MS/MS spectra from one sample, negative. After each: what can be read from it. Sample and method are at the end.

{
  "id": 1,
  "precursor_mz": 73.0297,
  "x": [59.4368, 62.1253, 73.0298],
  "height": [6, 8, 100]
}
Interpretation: Ion formula probably C3H5O2-. This scan alone may not settle the call. The spectrum may be mixed. Elutes at 408 s. Energy setting: 40.

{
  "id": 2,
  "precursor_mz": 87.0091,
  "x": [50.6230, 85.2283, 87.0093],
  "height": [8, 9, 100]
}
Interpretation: Ion formula probably C3H3O3-. This scan alone may not settle the call. Elutes at 413 s. Energy setting: 40.

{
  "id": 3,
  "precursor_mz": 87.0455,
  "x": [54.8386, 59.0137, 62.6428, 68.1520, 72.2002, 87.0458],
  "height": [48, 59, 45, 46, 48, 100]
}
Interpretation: The ion is C4H7O2-. Possibly formed in the source. The spectrum may be mixed. Elutes at 388 s. Energy setting: 40.

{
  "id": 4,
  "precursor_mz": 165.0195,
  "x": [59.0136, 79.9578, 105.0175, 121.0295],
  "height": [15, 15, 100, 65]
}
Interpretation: Ion C8H5O4-, likely [M-H]- of C8H6O4; structure open. The spectrum may be mixed. Elutes at 391 s. Energy setting: 40.

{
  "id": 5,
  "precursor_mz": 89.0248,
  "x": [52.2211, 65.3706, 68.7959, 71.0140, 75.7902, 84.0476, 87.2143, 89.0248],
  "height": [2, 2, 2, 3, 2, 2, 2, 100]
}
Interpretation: Ion formula probably C3H5O3-. This scan alone may not settle the call. Elutes at 369 s. Energy setting: 40.

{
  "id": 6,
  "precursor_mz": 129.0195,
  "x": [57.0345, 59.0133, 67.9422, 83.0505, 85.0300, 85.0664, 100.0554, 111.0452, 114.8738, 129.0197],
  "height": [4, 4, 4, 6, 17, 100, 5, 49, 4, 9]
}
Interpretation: Ion C5H5O4-, likely [M-H]- of C5H6O4; structure open. Much of the strong signal is not assigned to this ion. The spectrum may be mixed. Elutes at 374 s. Energy setting: 40.

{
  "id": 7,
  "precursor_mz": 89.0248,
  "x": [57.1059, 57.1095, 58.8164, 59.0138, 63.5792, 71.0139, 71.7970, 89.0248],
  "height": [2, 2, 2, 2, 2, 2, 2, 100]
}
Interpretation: Tentatively Glyceraldehyde, O=CC(O)CO or a related isomer (C3H6O3, [M-H]-). Elutes at 417 s. Energy setting: 40.

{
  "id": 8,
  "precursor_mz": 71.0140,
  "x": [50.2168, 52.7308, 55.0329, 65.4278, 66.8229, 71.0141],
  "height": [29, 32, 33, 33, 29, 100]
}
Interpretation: The ion is C3H3O2-. Another ion of the same compound would help confirm this. The spectrum may be mixed. Elutes at 424 s. Energy setting: 40.

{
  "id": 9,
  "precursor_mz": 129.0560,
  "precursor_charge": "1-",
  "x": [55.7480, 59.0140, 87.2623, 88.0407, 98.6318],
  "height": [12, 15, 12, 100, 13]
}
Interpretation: The ion is C6H9O3-. Another ion of the same compound would help confirm this. Much of the strong signal is not assigned to this ion. Elutes at 413 s. Energy setting: 40.

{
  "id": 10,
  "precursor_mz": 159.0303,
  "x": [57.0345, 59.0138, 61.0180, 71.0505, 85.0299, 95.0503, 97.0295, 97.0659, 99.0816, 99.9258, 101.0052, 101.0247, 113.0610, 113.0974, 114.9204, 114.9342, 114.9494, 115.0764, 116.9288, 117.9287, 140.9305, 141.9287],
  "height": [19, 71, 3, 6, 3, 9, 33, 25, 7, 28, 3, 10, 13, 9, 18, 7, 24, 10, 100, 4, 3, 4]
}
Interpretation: The ion is C6H7O5-. Much of the strong signal is not assigned to this ion. The spectrum may be mixed. Elutes at 403 s. Energy setting: 40.

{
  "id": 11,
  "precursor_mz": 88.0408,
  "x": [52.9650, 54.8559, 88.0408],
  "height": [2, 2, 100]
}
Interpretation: Ion formula probably C3H6NO2-. Possibly formed in the source. The spectrum may be mixed. Elutes at 419 s. Energy setting: 40.

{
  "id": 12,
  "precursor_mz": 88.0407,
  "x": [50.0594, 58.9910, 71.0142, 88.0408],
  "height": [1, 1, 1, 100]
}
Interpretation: Ion C3H6NO2-, likely [M-H]- of C3H7NO2; structure open. Elutes at 371 s. Energy setting: 40.

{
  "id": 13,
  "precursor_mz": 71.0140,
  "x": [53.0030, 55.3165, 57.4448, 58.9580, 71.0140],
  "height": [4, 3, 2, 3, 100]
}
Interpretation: The ion is C3H3O2-. This scan alone may not settle the call. Elutes at 388 s. Energy setting: 40.

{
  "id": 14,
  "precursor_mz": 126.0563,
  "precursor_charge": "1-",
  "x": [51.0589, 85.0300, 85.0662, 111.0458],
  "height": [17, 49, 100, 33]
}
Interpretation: The ion is C6H8NO2-. Much of the strong signal is not assigned to this ion. Elutes at 371 s. Energy setting: 40.

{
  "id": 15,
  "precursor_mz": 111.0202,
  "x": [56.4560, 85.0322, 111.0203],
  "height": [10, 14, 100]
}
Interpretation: The ion is C4H3N2O2-. This scan alone may not settle the call. The spectrum may be mixed. Elutes at 424 s. Energy setting: 40.

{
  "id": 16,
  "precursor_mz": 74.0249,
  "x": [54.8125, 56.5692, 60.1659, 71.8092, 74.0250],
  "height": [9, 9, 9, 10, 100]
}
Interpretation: The ion is C2H4NO2-. This scan alone may not settle the call. Elutes at 415 s. Energy setting: 40.

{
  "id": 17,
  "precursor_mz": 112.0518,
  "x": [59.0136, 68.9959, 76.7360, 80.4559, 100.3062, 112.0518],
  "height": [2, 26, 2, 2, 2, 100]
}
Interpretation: Ion formula probably C4H6N3O-. Elutes at 379 s. Energy setting: 40.

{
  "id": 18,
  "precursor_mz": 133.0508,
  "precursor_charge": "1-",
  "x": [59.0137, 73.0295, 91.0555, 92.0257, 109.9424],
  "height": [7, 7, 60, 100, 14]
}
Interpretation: Ion formula probably C5H9O4-. Much of the strong signal is not assigned to this ion. Elutes at 395 s. Energy setting: 40.

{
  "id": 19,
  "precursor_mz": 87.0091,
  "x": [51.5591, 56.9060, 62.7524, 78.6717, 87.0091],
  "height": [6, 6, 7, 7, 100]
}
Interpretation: Ion formula probably C3H3O3-. Possibly formed in the source. Elutes at 365 s. Energy setting: 40.

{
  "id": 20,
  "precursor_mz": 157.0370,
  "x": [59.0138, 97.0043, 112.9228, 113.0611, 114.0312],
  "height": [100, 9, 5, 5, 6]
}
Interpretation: Likely Allantoin, NC(=O)NC1N=C(O)N=C1O (C4H6N4O3, [M-H]-). The spectrum may be mixed. Elutes at 407 s. Energy setting: 40.
Peak formulas, by exact mass: 59.0138: C2H3O2- (loss of C2H2N4O); 97.0043: C3HN2O2- (loss of CH4N2O); 114.0312: C3H4N3O2- (loss of HNCO)
Structure candidates for C4H6N4O3 [M-H]-, most likely first: Allantoin, NC(=O)NC1N=C(O)N=C1O, p=0.77; (5-hydroxy-2-oxo-1H-imidazol-3-yl)urea, NC(=O)Nn1cc(O)[nH]c1=O, p=0.03; not listed, p=0.20

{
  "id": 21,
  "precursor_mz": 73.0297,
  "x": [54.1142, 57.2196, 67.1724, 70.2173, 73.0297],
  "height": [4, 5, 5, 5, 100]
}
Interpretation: Ion formula probably C3H5O2-. This scan alone may not settle the call. The spectrum may be mixed. Elutes at 360 s. Energy setting: 40.

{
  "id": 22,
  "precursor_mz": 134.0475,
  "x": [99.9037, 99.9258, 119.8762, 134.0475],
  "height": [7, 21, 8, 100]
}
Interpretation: The ion is C5H4N5-. Elutes at 415 s. Energy setting: 40.

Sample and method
Organism: Mus musculus
MS platform: Thermo Q Exactive Plus Orbitrap
Study design: Bone marrow-derived macrophages from wild-type and ApoE-knockout mice were profiled by HILIC LC-MS metabolomics to test how ApoE affects mitochondrial and central carbon metabolism. Wild-type cells were also stimulated with IL-4.
Genotype: wild type
Treatment: untreated
Material: bone marrow-derived macrophages
Run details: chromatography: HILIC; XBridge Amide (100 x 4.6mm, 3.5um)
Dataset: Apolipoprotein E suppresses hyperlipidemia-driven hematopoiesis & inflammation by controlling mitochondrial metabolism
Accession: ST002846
